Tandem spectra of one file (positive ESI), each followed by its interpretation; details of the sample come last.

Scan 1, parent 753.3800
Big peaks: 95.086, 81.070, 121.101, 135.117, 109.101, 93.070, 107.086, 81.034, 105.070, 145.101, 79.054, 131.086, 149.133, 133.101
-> Small ions: 149.133 C11H17+, 145.101 C11H13+, 135.117 C10H15+, 133.101 C10H13+, 131.086 C10H11+, 121.101 C9H13+, 109.101 C8H13+, 107.086 C8H11+, 105.070 C8H9+, 95.086 C7H11+, 93.070 C7H9+, 81.070 C6H9+, 81.034 C5H5O+, 79.054 C6H7+. Tentative formulas, best first: C49H53O7+ (100% of fragment height). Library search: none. RT 9.7 min.

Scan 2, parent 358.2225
Small peaks: 88.076, 95.086 [C7H11+], 107.086 [C8H11+], 81.070 [C6H9+], 121.101 [C9H13+], 291.196, 93.070
Mid-size peaks: 183.102 [C10H15O3+ loss of C8H17NO3], 99.044 [C5H7O2+], 253.107, 225.112 [C12H17O4+ loss of C6H15NO2], 97.065 [C6H9O+], 109.101 [C8H13+]
Big peaks: 215.128 [C11H19O4+ loss of C7H13NO2]
-> Ion formula probably C18H32NO6+. RT 10.0 min.

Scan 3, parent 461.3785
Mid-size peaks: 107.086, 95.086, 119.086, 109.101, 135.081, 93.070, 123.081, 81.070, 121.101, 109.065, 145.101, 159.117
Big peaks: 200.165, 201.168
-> Small ions: 159.117 C12H15+, 145.101 C11H13+, 135.081 C9H11O+, 123.081 C8H11O+, 121.101 C9H13+, 119.086 C9H11+, 109.101 C8H13+, 109.065 C7H9O+, 107.086 C8H11+, 95.086 C7H11+, 93.070 C7H9+, 81.070 C6H9+. No formula scored well. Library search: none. RT 9.4 min.

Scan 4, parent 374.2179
Mid-size peaks: 207.138 [C13H19O2+ loss of C5H13NO5], 133.101 [C10H13+], 332.207 [C16H30NO6+ loss of C2H2O], 184.061 [C8H10NO4+ loss of C10H22O3], 193.122 [C12H17O2+ loss of C6H15NO5], 225.148 [C13H21O3+ loss of C5H11NO4], 240.124 [C12H18NO4+ loss of C6H14O3], 147.117 [C11H15+], 109.065 [C7H9O+], 357.206, 91.054 [C7H7+]
Big peaks: 156.066 [C7H10NO3+], 230.139 [C11H20NO4+ loss of C7H12O3], 175.112 [C12H15O+ loss of C6H17NO6]
-> C18H32NO7+; most likely C18H31NO7 as [M+H]+. No structure assigned. RT 9.6 min.

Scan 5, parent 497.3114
Mid-size peaks: 95.049 [C6H7O+], 107.086 [C8H11+], 155.070 [C8H11O3+], 81.070 [C6H9+], 93.070 [C7H9+], 109.065 [C7H9O+], 193.159 [C13H21O+], 123.117 [C9H15+], 83.049 [C5H7O+], 151.112 [C10H15O+], 121.101 [C9H13+], 159.117 [C12H15+], 135.081 [C9H11O+]
Big peaks: 109.101 [C8H13+]
-> C27H45O8+; most likely C27H44O8 as [M+H]+. No structure assigned. RT 9.5 min.

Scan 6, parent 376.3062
Mid-size peaks: 81.070 [C6H9+], 203.128 [C10H19O4+ loss of C10H23NO], 149.133 [C11H17+], 93.070 [C7H9+], 107.086 [C8H11+], 97.101 [C7H13+], 195.138 [C12H19O2+ loss of C8H23NO3], 95.086 [C7H11+]
Big peaks: 155.107 [C9H15O2+], 173.117 [C9H17O3+], 187.133 [C10H19O3+ loss of C10H23NO2], 109.101 [C8H13+], 277.216 [C18H29O2+ loss of C2H13NO3], 125.096 [C8H13O+]
-> C20H42NO5+; most likely C20H38O5 as [M+NH4]+. No structure assigned. RT 9.8 min.

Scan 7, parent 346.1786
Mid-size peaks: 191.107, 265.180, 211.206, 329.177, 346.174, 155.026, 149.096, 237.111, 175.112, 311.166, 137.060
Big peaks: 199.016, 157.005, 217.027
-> Reads as metal adduct ion. RT 9.6 min.

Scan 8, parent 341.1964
Mid-size peaks: 225.112 [C12H17O4+ loss of C6H12O2], 213.143, 107.086 [C8H11+], 153.091 [C9H13O2+ loss of C9H16O4], 167.107 [C10H15O2+ loss of C8H14O4], 139.039 [C7H7O3+], 123.081 [C8H11O+], 249.185 [C16H25O2+ loss of C2H4O4], 121.101 [C9H13+], 95.086 [C7H11+], 149.096 [C10H13O+ loss of C8H16O5]
Big peaks: 195.102 [C11H15O3+ loss of C7H14O3], 209.154 [C13H21O2+ loss of C5H8O4], 227.128 [C12H19O4+ loss of C6H10O2]
-> C18H29O6+; most likely C18H28O6 as [M+H]+. No structure assigned. RT 9.5 min.

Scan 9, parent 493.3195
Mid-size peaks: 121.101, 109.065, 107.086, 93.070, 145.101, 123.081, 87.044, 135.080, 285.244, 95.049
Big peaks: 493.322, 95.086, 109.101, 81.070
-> Tentative formulas, best first: C25H49O7S+ (95% of fragment height). If right, neutral C25H48O7S, [M+H]+. If C25H49O7S+: fragments: 285.244 C17H33O3+, 145.101 C11H13+, 135.080 C9H11O+, 123.081 C8H11O+, 121.101 C9H13+, 109.101 C8H13+, 109.065 C7H9O+, 107.086 C8H11+, 95.086 C7H11+, 95.049 C6H7O+, 93.070 C7H9+, 87.044 C4H7O2+, 81.070 C6H9+. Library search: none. RT 9.8 min.

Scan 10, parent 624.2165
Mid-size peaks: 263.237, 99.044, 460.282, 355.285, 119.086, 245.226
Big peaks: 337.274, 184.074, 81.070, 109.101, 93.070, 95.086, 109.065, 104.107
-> Small ions: 119.086 C9H11+, 109.101 C8H13+, 109.065 C7H9O+, 104.107 C5H14NO+, 99.044 C5H7O2+, 95.086 C7H11+, 93.070 C7H9+, 81.070 C6H9+. Often a marker: 104.107 (choline); isomers are possible. No formula scored well. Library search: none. RT 9.6 min.

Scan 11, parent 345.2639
Mid-size peaks: 149.096 [C10H13O+ loss of C9H24O4], 93.070 [C7H9+], 107.086 [C8H11+]
Big peaks: 277.217 [C18H29O2+ loss of CH8O3], 113.096 [C7H13O+], 95.086 [C7H11+], 309.243 [C19H33O3+ loss of 2 H2O], 85.101 [C6H13+], 121.101 [C9H13+], 139.112 [C9H15O+], 81.070 [C6H9+], 295.227 [C18H31O3+ loss of CH6O2], 165.128 [C11H17O+ loss of C8H20O4], 147.117 [C11H15+ loss of C8H22O5]
-> A weak lead: FA 18:1;O3 methyl ester, C19H36O5, [M+H]+. RT 10.0 min.

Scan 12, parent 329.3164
Mid-size peaks: 297.186, 280.163, 205.122, 202.136, 297.149, 213.196 [C12H25N2O+ loss of C7H16O], 88.039 [C3H6NO2+]
Big peaks: 184.170 [C11H22NO+ loss of C8H19NO], 130.159 [C8H20N+ loss of C11H21NO2], 164.144 [C11H18N+ loss of C8H23NO2], 200.120, 329.317 [precursor], 200.165 [C11H22NO2+ loss of C8H19N], 206.126
-> Ion formula probably C19H41N2O2+. This spectrum alone may not be enough to confirm it. RT 9.8 min.

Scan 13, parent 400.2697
Small peaks: 88.076 [C4H10NO+], 113.060 [C6H9O2+], 95.086, 123.081, 107.086
Mid-size peaks: 131.090, 197.081 [C10H13O4+], 233.154, 117.055 [C5H9O3+], 116.071 [C5H10NO2+], 326.325
Big peaks: 229.199, 130.086 [C6H12NO2+], 228.196 [C13H26NO2+ loss of C8H12O4]
-> Ion formula probably C21H38NO6+. RT 9.7 min.

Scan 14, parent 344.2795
Mid-size peaks: 107.086 [C8H11+], 135.081 [C9H11O+], 93.070 [C7H9+], 81.070 [C6H9+], 153.091 [C9H13O2+ loss of C10H25NO2], 121.101 [C9H13+], 291.232 [C19H31O2+ loss of 2 H2O + NH3]
Big peaks: 283.263 [C18H35O2+ loss of CH3NO2], 125.096 [C8H13O+], 203.128 [C10H19O4+ loss of C9H19N], 277.216 [C18H29O2+ loss of CH9NO2], 309.243 [C19H33O3+ loss of H2O + NH3], 327.078, 97.101 [C7H13+]
-> C19H38NO4+; most likely C19H34O4 as [M+NH4]+. No structure assigned. RT 10.1 min.

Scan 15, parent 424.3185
Mid-size peaks: 164.047 [C5H11NO3P+], 107.086 [C8H11+], 182.058 [C5H13NO4P+], 95.086 [C7H11+], 109.101 [C8H13+], 147.080 [C10H11O+], 85.101 [C6H13+], 119.086 [C9H11+], 97.065 [C6H9O+], 81.070 [C6H9+], 95.049 [C6H7O+], 121.102 [C9H13+], 213.184
Big peaks: 406.309 [C21H45NO4P+ loss of H2O]
-> C21H47NO5P+; most likely C21H46NO5P as [M+H]+. No structure assigned. RT 10.1 min.
Ranked candidates for C21H46NO5P [M+H]+: CCCCCCCCCCCCCCCCOCC(O)COP(=O)(O)CCN (in silico) (17%) | other (83%)

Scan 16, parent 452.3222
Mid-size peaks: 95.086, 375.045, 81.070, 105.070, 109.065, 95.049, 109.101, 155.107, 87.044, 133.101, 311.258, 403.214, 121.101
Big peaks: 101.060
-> Tentative formulas, best first: C22H46NO8+ (90% of fragment height). If right, neutral C22H42O8, [M+NH4]+. If C22H46NO8+: peaks explained: 311.258 C19H35O3+, 155.107 C9H15O2+, 133.101 C10H13+, 121.101 C9H13+, 109.101 C8H13+, 109.065 C7H9O+, 105.070 C8H9+, 101.060 C5H9O2+, 95.086 C7H11+, 95.049 C6H7O+, 87.044 C4H7O2+, 81.070 C6H9+. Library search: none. RT 9.9 min.

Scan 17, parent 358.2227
Small peaks: 309.169, 135.081, 109.101, 291.159, 330.320, 107.086, 95.086, 115.039
Mid-size peaks: 179.107 [C11H15O2+ loss of C7H17NO4], 137.096 [C9H13O+], 225.112 [C12H17O4+ loss of C6H15NO2]
Big peaks: 207.102, 239.128 [C13H19O4+ loss of C5H13NO2], 165.091 [C10H13O2+ loss of C8H19NO4]
-> C18H32NO6+; most likely C18H28O6 as [M+NH4]+. No structure assigned. RT 9.6 min.

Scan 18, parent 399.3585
Small peaks: 119.086 [C9H11+], 151.076 [C9H11O2+], 85.029 [C4H5O2+], 105.070 [C8H9+], 116.071 [C5H10NO2+], 95.049 [C6H7O+], 145.101 [C11H13+], 95.086 [C7H11+], 81.070, 201.128
Mid-size peaks: 381.244
Big peaks: 228.196 [C13H26NO2+ loss of C10H21NO], 130.086 [C6H12NO2+], 399.360 [precursor]
-> C23H47N2O3+; most likely C23H46N2O3 as [M+H]+. No structure assigned. RT 9.7 min.

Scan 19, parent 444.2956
Mid-size peaks: 353.197, 339.181, 175.112 [C12H15O+], 133.065 [C9H9O+], 161.096 [C11H13O+], 219.138 [C14H19O2+], 135.081 [C9H11O+], 87.044 [C4H7O2+], 149.096 [C10H13O+], 121.065 [C8H9O+], 147.081 [C10H11O+], 133.101 [C10H13+], 81.070 [C6H9+]
Big peaks: 117.055 [C5H9O3+]
-> C23H42NO7+; most likely C23H38O7 as [M+NH4]+. No structure assigned. A better scan would help confirm this. RT 9.6 min.

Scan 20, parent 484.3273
Big peaks: 449.292, 143.070 [C7H11O3+], 95.086 [C7H11+], 121.101 [C9H13+], 133.101 [C10H13+], 107.086 [C8H11+], 97.065 [C6H9O+], 119.085 [C9H11+], 109.065 [C7H9O+], 83.049 [C5H7O+], 81.070 [C6H9+], 105.070 [C8H9+], 102.055, 201.112 [C10H17O4+]
-> Ion formula C26H46NO7+; adduct and structure open. RT 9.9 min.

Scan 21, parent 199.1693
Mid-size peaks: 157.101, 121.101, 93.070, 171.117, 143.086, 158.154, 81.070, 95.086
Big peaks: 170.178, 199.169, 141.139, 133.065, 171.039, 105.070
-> Ion formula probably C12H23O2+. Some main peaks are unassigned, so the spectrum may be mixed. RT 10.0 min.

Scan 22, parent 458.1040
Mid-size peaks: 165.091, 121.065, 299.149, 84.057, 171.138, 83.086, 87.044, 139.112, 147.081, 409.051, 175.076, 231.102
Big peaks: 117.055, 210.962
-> Small ions: 171.138 C10H19O2+, 165.091 C10H13O2+, 139.112 C9H15O+, 121.065 C8H9O+, 117.055 C5H9O3+, 87.044 C4H7O2+, 83.086 C6H11+. Tentative formulas, best first: C19H25NO8PS+ (97% of fragment height); C13H26NNaO13P+ (97% of fragment height); C20H25ClNO7S+ (97% of fragment height). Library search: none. RT 9.8 min.

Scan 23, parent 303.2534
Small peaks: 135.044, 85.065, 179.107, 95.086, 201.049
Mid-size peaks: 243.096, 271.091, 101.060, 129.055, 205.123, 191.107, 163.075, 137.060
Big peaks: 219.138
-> C17H35O4+; most likely C17H34O4 as [M+H]+. No structure assigned. Some main peaks are unassigned, so the spectrum may be mixed. RT 9.9 min.

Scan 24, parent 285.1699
Big peaks: 167.107 [C10H15O2+ loss of C5H10O3], 183.117 [C14H15+ loss of CH10O5], 150.063, 95.086 [C7H11+ loss of C8H14O5], 211.133 [C12H19O3+ loss of C3H6O2], 149.060 [C9H9O2+ loss of C6H16O3], 169.086 [C9H13O3+ loss of C6H12O2], 179.143 [C12H19O+ loss of C3H6O4], 267.158, 225.149 [C13H21O3+ loss of C2H4O2], 81.070 [C6H9+], 111.081 [C7H11O+ loss of C8H14O4], 109.101 [C8H13+ loss of C7H12O5], 253.142
-> C15H25O5+; most likely C15H24O5 as [M+H]+. No structure assigned. RT 9.9 min.

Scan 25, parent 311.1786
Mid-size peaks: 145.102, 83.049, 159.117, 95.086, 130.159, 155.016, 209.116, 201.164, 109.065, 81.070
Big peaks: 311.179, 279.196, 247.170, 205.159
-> Small ions: 159.117 C12H15+, 145.102 C11H13+, 130.159 C8H20N+, 109.065 C7H9O+, 95.086 C7H11+, 83.049 C5H7O+, 81.070 C6H9+. No formula scored well. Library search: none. RT 10.1 min.

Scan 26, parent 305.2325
Mid-size peaks: 287.200, 95.086 [C7H11+], 159.117 [C12H15+ loss of C4H18O5], 245.154, 119.086 [C9H11+ loss of C7H22O5], 273.149, 231.138, 185.133, 277.145, 133.102 [C10H13+ loss of C6H20O5], 81.070 [C6H9+], 287.164, 109.102 [C8H13+ loss of C8H20O5]
Big peaks: 199.169 [C12H23O2+ loss of C4H10O3]
-> [M+H]+ of C16H32O5; a weak lead is 2-[2-(2-hydroxyethoxy)ethoxy]ethyl decanoate, CCCCCCCCCC(=O)OCCOCCOCCO or something close to it. RT 10.0 min.
Ranked candidates for C16H32O5 [M+H]+: 2-[2-(2-hydroxyethoxy)ethoxy]ethyl decanoate, CCCCCCCCCC(=O)OCCOCCOCCO (23%) | other (77%)

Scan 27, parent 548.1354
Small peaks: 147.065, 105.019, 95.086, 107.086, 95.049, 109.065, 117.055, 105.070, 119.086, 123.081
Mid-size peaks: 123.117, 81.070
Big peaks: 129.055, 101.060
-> Small ions: 129.055 C6H9O3+, 123.117 C9H15+, 101.060 C5H9O2+, 81.070 C6H9+. Tentative formulas, best first: C32H22NO8+ (100% of fragment height). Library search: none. RT 9.7 min.

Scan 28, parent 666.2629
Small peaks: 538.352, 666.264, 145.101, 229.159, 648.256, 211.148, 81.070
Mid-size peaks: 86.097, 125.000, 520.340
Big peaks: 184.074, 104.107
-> Small ions: 104.107 C5H14NO+, 86.097 C5H12N+. Often a marker: 104.107 (choline); isomers are possible. No formula scored well. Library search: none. RT 9.6 min.

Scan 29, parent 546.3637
Mid-size peaks: 121.065 [C8H9O+], 104.107, 165.091 [C10H13O2+], 147.081 [C10H11O+], 99.044 [C5H7O2+], 161.081 [C7H13O4+], 83.086 [C6H11+], 131.071 [C6H11O3+], 133.065 [C9H9O+], 289.216 [C19H29O2+], 93.070 [C7H9+], 87.044 [C4H7O2+]
Big peaks: 117.055 [C5H9O3+], 546.369 [precursor]
-> C28H52NO9+; most likely C28H48O9 as [M+NH4]+. No structure assigned. RT 9.7 min.

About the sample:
Source given for the study: Ocean Environmental Samples
Mass spectrometer: Q Exactive
Method: Q Exactive LC-MS
Study: 220420 PlumesBlooms EnvMetabOrbi
